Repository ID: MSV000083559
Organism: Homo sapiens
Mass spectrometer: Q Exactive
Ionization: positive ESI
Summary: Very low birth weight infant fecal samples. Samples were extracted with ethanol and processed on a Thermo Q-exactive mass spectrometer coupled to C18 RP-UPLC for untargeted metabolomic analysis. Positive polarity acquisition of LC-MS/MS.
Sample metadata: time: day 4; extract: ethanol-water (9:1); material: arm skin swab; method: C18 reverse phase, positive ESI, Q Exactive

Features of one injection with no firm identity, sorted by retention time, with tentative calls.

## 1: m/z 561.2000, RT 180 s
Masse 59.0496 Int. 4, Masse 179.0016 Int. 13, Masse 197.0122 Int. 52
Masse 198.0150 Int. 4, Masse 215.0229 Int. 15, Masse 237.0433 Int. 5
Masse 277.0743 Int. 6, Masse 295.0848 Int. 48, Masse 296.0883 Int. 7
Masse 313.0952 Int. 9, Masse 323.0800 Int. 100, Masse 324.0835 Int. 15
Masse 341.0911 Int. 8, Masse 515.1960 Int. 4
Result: Ranked ion formulas (unconfirmed): C25H37O12S+ (100% of fragment height). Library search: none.

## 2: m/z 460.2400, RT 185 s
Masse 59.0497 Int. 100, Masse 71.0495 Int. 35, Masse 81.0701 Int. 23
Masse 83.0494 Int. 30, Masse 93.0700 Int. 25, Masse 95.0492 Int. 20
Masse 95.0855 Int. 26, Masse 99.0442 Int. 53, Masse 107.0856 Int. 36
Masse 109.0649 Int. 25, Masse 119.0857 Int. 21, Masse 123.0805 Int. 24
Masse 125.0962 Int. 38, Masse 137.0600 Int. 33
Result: By mass alone: 119.0857 C9H11+, 107.0856 C8H11+, 95.0855 C7H11+, 93.0700 C7H9+, 83.0494 C5H7O+, 81.0701 C6H9+, 71.0495 C4H7O+, 59.0497 C3H7O+. Ranked ion formulas (unconfirmed): C18H38NO12+ (100% of fragment height). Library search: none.

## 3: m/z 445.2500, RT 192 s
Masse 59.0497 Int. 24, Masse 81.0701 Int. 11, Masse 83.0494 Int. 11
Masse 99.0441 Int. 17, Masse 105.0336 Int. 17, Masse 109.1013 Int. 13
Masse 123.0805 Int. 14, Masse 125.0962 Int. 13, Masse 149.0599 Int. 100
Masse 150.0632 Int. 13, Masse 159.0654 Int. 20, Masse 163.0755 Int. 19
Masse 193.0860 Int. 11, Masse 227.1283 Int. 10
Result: By mass alone: 109.1013 C8H13+, 83.0494 C5H7O+, 81.0701 C6H9+, 59.0497 C3H7O+. Ranked ion formulas (unconfirmed): C26H38O4P+ (95% of fragment height). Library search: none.
